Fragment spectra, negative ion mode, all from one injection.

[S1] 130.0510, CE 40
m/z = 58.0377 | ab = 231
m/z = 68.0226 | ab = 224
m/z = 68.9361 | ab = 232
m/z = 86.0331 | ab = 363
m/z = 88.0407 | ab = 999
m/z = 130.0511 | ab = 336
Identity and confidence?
Ion formula probably C5H8NO3-. The spectrum may be mixed. Retention time: 5.3 min.

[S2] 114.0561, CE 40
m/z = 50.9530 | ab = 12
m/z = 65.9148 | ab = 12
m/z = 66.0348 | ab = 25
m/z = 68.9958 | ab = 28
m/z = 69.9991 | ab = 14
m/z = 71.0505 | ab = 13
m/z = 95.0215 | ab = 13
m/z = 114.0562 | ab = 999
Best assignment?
The ion is C5H8NO2-. This scan alone may not settle the call. Retention time: 4.1 min.

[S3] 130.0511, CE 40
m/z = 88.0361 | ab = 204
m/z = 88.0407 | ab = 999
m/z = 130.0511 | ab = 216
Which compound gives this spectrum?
The ion is C5H8NO3-. This scan alone may not settle the call. (p = 0.93) The spectrum may be mixed. Retention time: 4.0 min.
Peaks:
m/z 130.0511 C5H8NO3- (precursor)
m/z 88.0407 C3H6NO2- (C2H2O lost)

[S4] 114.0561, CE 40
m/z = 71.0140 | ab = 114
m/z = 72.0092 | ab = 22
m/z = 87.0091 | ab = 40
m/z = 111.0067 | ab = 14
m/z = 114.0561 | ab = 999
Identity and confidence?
Ion formula probably C5H8NO2-. (p = 0.88). Retention time: 5.2 min.
Peaks:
m/z 114.0561 C5H8NO2- (precursor)
m/z 72.0092 C2H2NO2- (C3H6 lost)
m/z 71.0140 C3H3O2- (C2H5N lost)

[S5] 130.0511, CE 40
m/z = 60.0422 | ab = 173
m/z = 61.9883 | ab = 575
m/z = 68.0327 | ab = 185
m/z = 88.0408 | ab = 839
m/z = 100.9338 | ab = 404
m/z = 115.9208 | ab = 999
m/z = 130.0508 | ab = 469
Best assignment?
Ion formula probably C5H8NO3-. The spectrum may be mixed. Retention time: 4.5 min.

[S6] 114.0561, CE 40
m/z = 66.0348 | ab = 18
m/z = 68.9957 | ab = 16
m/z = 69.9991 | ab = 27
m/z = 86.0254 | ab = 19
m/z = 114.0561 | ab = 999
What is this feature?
The ion is C5H8NO2-. Retention time: 3.9 min.

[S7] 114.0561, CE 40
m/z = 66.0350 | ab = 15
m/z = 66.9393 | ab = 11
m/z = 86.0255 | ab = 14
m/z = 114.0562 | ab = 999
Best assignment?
Ion formula probably C5H8NO2-. (p = 0.71). Retention time: 4.4 min.
Peaks:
m/z 114.0562 C5H8NO2- (precursor)
m/z 86.0255 C3H4NO2- (C2H4 lost)
m/z 66.0350 C4H4N- (CH4O2 lost)

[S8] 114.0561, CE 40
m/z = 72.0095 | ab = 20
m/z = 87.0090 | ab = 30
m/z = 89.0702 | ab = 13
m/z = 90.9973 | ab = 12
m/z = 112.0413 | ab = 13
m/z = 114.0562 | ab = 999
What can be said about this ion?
Ion formula probably C5H8NO2-. This scan alone may not settle the call. Retention time: 5.6 min.

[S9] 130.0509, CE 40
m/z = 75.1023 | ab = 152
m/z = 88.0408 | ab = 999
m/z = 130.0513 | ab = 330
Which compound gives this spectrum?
The ion is C5H8NO3-. This scan alone may not settle the call. (p = 0.98) The spectrum may be mixed. Retention time: 3.6 min.
Peaks:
m/z 130.0513 C5H8NO3- (precursor)
m/z 88.0408 C3H6NO2- (C2H2O lost)

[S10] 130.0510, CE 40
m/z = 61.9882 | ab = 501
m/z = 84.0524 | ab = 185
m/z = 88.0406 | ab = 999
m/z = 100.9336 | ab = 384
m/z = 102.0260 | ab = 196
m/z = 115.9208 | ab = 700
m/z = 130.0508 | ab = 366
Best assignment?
Ion formula probably C5H8NO3-. Likely class: Carboxylic acids and derivatives. (p = 0.86) The spectrum may be mixed. Retention time: 4.7 min.
Peaks:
m/z 130.0508 C5H8NO3- (precursor)
m/z 88.0406 C3H6NO2- (C2H2O lost)

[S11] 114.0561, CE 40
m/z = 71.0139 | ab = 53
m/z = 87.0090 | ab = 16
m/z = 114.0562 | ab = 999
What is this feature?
Ion formula probably C5H8NO2-. (p = 0.85). Retention time: 4.8 min.
Peaks:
m/z 114.0562 C5H8NO2- (precursor)
m/z 71.0139 C3H3O2- (C2H5N lost)

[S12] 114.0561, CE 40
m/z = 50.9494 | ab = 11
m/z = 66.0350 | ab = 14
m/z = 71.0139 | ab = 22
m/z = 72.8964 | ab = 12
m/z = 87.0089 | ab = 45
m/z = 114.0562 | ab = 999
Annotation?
Ion formula probably C5H8NO2-. This scan alone may not settle the call. Retention time: 5.8 min.

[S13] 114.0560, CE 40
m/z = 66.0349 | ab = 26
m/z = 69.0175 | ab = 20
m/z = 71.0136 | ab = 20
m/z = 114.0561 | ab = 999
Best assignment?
C5H8NO2-; most likely C5H9NO2 as [M-H]-. No structure assigned. (p = 0.89). Retention time: 3.7 min.
Peaks:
m/z 114.0561 C5H8NO2- (precursor)
m/z 71.0136 C3H3O2- (C2H5N lost)
m/z 66.0349 C4H4N- (CH4O2 lost)

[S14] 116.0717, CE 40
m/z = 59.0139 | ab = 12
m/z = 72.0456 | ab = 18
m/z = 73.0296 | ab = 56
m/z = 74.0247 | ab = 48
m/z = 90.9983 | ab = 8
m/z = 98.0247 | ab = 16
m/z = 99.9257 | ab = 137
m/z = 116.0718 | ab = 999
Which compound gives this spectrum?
The ion is C5H10NO2-. Retention time: 3.6 min.

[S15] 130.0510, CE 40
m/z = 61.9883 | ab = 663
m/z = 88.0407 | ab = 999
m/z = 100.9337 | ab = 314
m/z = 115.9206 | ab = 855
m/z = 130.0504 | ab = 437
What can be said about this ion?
Ion formula probably C5H8NO3-. Likely class: Carboxylic acids and derivatives. (p = 0.86) The spectrum may be mixed. Retention time: 4.9 min.
Peaks:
m/z 130.0504 C5H8NO3- (precursor)
m/z 88.0407 C3H6NO2- (C2H2O lost)

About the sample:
Organism or sample type: Mus musculus
Mass spectrometer: Thermo Q Exactive Orbitrap
Run details: material: tumor interstitial fluid (pancreatic ductal adenocarcinoma); time: 2 hours after treatment; treatment: vehicle (saline, oral gavage); chromatography: HILIC; XBridge Amide (100 x 4.6mm,3.5um)
Study: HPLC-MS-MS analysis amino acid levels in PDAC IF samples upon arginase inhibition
